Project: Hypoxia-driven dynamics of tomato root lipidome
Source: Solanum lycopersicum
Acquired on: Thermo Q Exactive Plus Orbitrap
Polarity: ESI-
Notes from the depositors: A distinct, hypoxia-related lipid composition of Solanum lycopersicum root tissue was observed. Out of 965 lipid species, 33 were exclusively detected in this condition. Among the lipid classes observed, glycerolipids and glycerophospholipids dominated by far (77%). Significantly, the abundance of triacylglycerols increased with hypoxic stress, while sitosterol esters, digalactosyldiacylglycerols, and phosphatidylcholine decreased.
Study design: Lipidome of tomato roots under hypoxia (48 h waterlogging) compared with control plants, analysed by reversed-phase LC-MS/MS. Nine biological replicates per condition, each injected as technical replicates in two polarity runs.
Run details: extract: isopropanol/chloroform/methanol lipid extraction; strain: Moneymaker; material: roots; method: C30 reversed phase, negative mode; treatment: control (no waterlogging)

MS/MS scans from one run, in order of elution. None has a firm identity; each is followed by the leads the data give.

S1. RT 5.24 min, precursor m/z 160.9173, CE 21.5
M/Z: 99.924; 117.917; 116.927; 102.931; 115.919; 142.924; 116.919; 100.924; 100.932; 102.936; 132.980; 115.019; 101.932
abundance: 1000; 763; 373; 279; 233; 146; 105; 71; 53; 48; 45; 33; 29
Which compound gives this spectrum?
Likely inorganic or metal-containing ion. The spectrum may be mixed.

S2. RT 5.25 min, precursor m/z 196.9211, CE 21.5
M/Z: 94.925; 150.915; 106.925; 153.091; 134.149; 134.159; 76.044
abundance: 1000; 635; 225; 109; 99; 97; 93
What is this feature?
Likely inorganic or metal-containing ion. A better scan would help confirm this.

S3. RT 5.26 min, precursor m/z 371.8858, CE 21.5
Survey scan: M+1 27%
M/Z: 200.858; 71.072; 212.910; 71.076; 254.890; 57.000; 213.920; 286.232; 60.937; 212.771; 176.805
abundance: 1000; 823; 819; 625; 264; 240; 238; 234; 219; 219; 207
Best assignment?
Likely inorganic or metal-containing ion.

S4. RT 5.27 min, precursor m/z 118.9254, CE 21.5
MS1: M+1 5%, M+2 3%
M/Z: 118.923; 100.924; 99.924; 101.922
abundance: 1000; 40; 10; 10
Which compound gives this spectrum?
Likely inorganic or metal-containing ion.

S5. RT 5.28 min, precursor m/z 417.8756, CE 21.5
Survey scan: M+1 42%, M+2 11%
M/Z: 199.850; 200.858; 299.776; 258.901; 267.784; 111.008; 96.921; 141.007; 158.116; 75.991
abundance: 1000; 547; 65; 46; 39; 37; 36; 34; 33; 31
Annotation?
Likely inorganic or metal-containing ion.

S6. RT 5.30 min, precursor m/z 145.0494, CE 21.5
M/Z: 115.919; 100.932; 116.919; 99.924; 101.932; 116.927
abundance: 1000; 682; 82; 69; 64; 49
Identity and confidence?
Likely inorganic or metal-containing ion. The spectrum may be mixed.

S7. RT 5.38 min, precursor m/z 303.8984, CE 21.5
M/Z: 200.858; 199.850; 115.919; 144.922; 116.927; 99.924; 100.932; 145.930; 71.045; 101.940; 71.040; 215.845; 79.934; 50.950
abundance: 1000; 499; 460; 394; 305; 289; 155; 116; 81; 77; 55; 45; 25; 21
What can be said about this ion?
Likely inorganic or metal-containing ion.

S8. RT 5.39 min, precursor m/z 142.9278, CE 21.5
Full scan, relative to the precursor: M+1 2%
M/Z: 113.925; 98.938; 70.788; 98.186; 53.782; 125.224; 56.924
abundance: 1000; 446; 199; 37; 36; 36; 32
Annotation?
Likely inorganic or metal-containing ion. A better scan would help confirm this.

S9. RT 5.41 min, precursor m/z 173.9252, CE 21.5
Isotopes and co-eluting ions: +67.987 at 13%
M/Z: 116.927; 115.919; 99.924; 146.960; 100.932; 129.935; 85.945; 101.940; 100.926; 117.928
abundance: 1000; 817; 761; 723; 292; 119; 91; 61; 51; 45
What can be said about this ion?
Likely inorganic or metal-containing ion.

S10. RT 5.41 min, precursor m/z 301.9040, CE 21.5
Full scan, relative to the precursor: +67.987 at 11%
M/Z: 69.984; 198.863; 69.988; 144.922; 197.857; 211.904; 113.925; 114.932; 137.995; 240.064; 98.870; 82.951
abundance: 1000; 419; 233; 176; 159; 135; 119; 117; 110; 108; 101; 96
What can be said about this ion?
Likely inorganic or metal-containing ion.

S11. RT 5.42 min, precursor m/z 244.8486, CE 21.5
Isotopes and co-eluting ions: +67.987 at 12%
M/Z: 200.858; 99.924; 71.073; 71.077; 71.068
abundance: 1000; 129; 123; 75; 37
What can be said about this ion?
Likely inorganic or metal-containing ion.

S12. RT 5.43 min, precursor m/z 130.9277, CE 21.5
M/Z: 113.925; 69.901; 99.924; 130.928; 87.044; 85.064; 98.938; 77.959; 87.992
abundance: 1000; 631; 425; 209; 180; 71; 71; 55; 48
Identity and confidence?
Likely inorganic or metal-containing ion.

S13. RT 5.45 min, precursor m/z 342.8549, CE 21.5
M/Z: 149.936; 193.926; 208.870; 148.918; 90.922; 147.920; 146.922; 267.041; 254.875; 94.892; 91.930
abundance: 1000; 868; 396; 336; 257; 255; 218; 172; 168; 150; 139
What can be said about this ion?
Likely inorganic or metal-containing ion.

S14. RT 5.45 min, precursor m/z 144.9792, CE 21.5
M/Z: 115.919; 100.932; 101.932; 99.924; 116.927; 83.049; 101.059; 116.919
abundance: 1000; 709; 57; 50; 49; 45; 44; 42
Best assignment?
Likely inorganic or metal-containing ion. The spectrum may be mixed.

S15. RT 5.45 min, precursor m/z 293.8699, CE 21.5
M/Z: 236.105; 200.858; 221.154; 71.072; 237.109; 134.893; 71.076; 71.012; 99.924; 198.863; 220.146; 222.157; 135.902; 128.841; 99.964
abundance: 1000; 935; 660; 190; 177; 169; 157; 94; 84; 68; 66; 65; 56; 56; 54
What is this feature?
Likely inorganic or metal-containing ion. The spectrum may be mixed.
